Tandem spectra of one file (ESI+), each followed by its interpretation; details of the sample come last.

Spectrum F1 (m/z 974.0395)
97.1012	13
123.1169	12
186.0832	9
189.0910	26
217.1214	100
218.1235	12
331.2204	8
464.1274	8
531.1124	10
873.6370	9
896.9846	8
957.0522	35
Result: Low-mass fragments fit 123.1169 C9H15+, 97.1012 C7H13+. Observed at 4451 s.

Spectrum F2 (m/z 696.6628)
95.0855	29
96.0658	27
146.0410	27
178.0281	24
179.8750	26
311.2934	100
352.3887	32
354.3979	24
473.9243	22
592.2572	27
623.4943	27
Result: Ion formula probably C47H86NO2+. Observed at 4455 s.

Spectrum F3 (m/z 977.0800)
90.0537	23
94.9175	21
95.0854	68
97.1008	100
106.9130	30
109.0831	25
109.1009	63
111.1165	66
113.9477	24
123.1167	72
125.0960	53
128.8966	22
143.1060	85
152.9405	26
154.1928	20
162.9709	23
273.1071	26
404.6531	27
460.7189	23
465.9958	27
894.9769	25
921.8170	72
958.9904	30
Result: Low-mass fragments fit 123.1167 C9H15+, 111.1165 C8H15+, 109.1009 C8H13+, 97.1008 C7H13+, 95.0854 C7H11+, 90.0537 C3H8NO2+. Observed at 4458 s.

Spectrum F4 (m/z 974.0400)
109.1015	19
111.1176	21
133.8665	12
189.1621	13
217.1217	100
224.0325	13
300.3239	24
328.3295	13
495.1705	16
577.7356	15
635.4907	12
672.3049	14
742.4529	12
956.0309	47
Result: Losses from the precursor: H2O to 956.0309. Low-mass fragments fit 111.1176 C8H15+, 109.1015 C8H13+. Observed at 4465 s.

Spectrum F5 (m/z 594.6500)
282.3151	11	C19H40N+
520.5810	5	C36H74N+ (C4H10O lost)
538.5909	60	C36H76NO+ (C4H8 lost)
576.6431	5	C40H82N+ (H2O lost)
594.6552	100	precursor
Result: Ion formula probably C40H84NO+. Likely class: Organonitrogen compounds. Observed at 4470 s.
Candidates for C40H83NO [M+H]+, with the chance of each: 0.05 CCCCCCCCCCCCCCCCCC[N+]([O-])(CCCCCCCCCCCCCCCCCC)C(C)(C)C (in silico); 0.05 N-butyl-N-octadecyloctadecan-1-amine oxide, CCCCCCCCCCCCCCCCCC[N+]([O-])(CCCC)CCCCCCCCCCCCCCCCCC; 0.90 other

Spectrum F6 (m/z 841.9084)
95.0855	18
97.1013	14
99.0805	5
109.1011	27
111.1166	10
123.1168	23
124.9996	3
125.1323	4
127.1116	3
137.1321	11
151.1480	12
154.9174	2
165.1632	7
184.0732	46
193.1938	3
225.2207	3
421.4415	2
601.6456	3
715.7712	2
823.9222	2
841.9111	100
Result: Low-mass fragments fit 165.1632 C12H21+, 151.1480 C11H19+, 137.1321 C10H17+, 125.1323 C9H17+, 123.1168 C9H15+, 111.1166 C8H15+, 109.1011 C8H13+, 97.1013 C7H13+, 95.0855 C7H11+. Observed at 4472 s.

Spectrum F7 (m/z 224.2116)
98.0962	7	C6H12N+
100.1118	6	C6H14N+
110.0959	5	C7H12N+
112.1119	4	C7H14N+
122.0962	4	C8H12N+
124.1117	7	C8H14N+
125.1069	14	C7H13N2+ (C6H13N lost)
138.1271	6	C9H16N+ (C4H10N2 lost)
152.1435	6	C10H18N+ (C3H8N2 lost)
153.1383	6	C9H17N2+ (C4H9N lost)
164.1061	9
164.1430	100	C11H18N+ (C2H8N2 lost)
165.1385	5	C10H17N2+ (C3H9N lost)
167.1537	34	C10H19N2+ (C3H7N lost)
181.1695	8	C11H21N2+ (C2H5N lost)
182.1534	34
207.1850	10	C13H23N2+ (NH3 lost)
Result: C13H26N3+; most likely C13H25N3 as [M+H]+. No structure assigned. Observed at 4473 s.
Candidates for C13H25N3 [M+H]+, with the chance of each: 0.11 CC(C)C1N2CC3(C)CN1CC(C)(C2)C3N; 0.89 other

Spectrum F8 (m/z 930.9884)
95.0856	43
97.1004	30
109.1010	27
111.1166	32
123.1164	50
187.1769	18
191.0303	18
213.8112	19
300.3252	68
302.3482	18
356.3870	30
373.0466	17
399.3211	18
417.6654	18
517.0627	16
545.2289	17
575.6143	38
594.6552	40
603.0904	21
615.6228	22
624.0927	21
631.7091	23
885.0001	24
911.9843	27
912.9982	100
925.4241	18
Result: Low-mass fragments fit 123.1164 C9H15+, 111.1166 C8H15+, 109.1010 C8H13+, 97.1004 C7H13+, 95.0856 C7H11+. Observed at 4484 s.

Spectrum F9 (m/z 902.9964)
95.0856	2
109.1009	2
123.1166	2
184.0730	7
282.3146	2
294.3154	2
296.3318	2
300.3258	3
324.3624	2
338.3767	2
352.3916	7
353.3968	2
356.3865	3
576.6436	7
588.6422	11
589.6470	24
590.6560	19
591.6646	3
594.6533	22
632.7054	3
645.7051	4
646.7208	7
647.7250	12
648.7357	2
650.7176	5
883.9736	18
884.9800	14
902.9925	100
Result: Low-mass fragments fit 123.1166 C9H15+, 109.1009 C8H13+, 95.0856 C7H11+. Observed at 4485 s.

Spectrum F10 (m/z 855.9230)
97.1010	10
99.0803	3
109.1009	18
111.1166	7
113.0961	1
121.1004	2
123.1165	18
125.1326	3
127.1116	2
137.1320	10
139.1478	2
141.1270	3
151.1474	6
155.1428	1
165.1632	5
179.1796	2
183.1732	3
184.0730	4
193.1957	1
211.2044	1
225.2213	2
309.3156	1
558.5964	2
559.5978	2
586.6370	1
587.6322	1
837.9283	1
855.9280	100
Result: Low-mass fragments fit 165.1632 C12H21+, 151.1474 C11H19+, 139.1478 C10H19+, 137.1320 C10H17+, 125.1326 C9H17+, 123.1165 C9H15+, 121.1004 C9H13+, 111.1166 C8H15+, 109.1009 C8H13+, 97.1010 C7H13+. Observed at 4490 s.

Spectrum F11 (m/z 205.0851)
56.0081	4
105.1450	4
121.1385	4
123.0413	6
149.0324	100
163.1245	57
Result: Ion formula probably C12H13O3+. This scan alone may not settle the call. Some main peaks are unassigned, so the spectrum may be mixed. Observed at 4501 s.

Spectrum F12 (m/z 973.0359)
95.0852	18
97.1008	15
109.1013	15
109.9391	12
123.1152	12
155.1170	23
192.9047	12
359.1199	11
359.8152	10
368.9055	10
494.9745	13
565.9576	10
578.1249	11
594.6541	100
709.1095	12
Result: Low-mass fragments fit 109.1013 C8H13+, 97.1008 C7H13+, 95.0852 C7H11+. Observed at 4502 s.

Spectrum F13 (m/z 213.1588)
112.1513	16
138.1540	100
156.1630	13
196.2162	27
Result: Ion formula probably C11H21N2O2+. Some main peaks are unassigned, so the spectrum may be mixed. Observed at 4503 s.

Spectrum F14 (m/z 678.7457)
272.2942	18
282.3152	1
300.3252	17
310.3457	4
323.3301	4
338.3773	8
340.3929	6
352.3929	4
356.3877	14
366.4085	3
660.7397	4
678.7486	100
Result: Candidate ion formulas, none certain: C46H96NO+, score 0.75. Under C46H96NO+: main product ions: 660.7397 C46H94N+, 366.4085 C25H52N+, 356.3877 C23H50NO+, 352.3929 C24H50N+, 340.3929 C23H50N+, 338.3773 C23H48N+, 323.3301 C22H43O+, 310.3457 C21H44N+, 300.3252 C19H42NO+, 282.3152 C19H40N+, 272.2942 C17H38NO+. Observed at 4503 s.

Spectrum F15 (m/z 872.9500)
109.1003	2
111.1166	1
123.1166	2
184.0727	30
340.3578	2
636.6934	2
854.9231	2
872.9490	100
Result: Low-mass fragments fit 123.1166 C9H15+, 109.1003 C8H13+. Observed at 4505 s.

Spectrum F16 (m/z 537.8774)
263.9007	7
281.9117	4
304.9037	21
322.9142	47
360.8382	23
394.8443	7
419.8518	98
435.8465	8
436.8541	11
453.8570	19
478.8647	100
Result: Likely inorganic or metal-containing ion. Observed at 4513 s.

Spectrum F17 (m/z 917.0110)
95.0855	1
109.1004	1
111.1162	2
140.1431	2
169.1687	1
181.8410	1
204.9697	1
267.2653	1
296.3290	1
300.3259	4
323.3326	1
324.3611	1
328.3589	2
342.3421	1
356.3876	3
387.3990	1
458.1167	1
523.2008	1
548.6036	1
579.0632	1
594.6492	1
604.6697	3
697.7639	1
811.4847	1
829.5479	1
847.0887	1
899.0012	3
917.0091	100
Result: Losses from the precursor: H2O to 899.0012. Low-mass fragments fit 169.1687 C10H21N2+, 140.1431 C9H18N+, 111.1162 C8H15+, 109.1004 C8H13+, 95.0855 C7H11+. Observed at 4514 s.

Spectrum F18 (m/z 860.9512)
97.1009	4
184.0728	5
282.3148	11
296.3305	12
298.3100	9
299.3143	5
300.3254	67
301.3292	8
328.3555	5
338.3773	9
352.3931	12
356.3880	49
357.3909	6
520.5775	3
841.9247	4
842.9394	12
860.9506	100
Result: Losses from the precursor: H2O to 842.9394. Low-mass fragments fit 97.1009 C7H13+. Observed at 4515 s.

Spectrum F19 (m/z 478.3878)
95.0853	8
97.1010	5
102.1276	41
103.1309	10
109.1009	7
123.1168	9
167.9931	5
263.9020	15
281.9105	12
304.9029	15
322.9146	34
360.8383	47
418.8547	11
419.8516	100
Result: Low-mass fragments fit 123.1168 C9H15+, 109.1009 C8H13+, 102.1276 C6H16N+, 95.0853 C7H11+. Observed at 4516 s.

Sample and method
Organism or sample type: Homo sapiens
MS platform: LTQ Orbitrap Velos
Preparation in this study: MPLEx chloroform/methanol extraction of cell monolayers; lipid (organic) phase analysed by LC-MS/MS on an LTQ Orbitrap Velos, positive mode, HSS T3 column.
Treatment: icMERS-CoV infection
Method: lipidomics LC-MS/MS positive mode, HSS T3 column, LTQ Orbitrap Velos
Material: primary human airway epithelial cells
Time: 12 h
Dataset: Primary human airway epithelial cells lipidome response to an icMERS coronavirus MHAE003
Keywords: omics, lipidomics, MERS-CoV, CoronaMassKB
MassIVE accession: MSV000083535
